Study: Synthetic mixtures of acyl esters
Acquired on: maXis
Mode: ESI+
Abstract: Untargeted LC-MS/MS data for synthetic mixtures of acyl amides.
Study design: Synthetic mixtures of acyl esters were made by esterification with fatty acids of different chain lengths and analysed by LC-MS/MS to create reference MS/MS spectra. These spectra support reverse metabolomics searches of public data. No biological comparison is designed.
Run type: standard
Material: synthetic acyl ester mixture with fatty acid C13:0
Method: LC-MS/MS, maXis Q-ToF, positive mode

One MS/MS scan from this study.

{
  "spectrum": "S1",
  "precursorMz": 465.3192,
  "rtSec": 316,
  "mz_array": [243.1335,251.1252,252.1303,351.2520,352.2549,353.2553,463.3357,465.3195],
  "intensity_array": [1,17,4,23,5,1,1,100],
  "ion": ["","C12H20NaO4+","","C21H35O4+","","","","C25H46NaO6+ precursor"]
}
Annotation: Tentative composition C25H46NaO6+. This scan alone may not settle the call.
